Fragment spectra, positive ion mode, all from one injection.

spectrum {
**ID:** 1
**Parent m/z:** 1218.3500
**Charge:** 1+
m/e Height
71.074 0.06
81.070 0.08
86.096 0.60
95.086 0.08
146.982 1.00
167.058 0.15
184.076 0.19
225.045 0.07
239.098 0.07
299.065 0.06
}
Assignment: No annotation. RT 6.7 min.

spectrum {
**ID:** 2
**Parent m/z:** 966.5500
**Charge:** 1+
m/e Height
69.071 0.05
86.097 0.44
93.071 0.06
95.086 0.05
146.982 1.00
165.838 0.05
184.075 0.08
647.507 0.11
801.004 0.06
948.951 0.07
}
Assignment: No annotation. RT 6.5 min.

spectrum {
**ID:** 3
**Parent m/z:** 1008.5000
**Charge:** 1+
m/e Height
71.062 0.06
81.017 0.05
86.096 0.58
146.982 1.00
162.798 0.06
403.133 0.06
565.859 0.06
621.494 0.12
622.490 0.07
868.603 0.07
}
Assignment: No annotation. RT 6.5 min.

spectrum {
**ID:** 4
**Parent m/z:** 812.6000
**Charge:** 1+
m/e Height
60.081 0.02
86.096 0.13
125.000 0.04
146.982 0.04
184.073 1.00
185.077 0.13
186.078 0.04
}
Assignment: A weak lead: PC 38:4, C46H84NO8P, [M+H]+. What was isolated is the M+2 isotope of that ion. RT 6.6 min.

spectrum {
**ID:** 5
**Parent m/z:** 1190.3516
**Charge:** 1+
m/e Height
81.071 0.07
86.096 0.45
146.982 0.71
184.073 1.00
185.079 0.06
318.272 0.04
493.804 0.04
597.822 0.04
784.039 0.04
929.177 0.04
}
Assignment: No annotation. RT 6.0 min.

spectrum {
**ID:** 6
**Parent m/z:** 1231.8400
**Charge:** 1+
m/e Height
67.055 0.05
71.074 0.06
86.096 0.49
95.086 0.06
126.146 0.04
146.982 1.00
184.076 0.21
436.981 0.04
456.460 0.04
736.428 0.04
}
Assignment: Unassigned. RT 6.2 min.

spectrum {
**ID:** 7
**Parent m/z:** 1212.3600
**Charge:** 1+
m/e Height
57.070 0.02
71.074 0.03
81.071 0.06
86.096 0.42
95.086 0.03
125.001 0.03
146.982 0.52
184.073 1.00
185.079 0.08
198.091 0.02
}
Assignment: No annotation. RT 5.8 min.

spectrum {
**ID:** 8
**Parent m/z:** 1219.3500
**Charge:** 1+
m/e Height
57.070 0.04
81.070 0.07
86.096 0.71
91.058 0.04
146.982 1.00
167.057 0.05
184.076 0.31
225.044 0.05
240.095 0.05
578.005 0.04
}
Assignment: No annotation. RT 6.3 min.

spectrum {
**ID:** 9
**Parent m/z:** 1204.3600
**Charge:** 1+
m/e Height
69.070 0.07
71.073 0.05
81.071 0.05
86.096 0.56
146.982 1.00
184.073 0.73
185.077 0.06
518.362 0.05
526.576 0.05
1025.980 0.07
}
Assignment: Unassigned. RT 6.2 min.

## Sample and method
Acquired on: Q Exactive
Sample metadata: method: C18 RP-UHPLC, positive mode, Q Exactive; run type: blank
Dataset: ONR HumanStudy
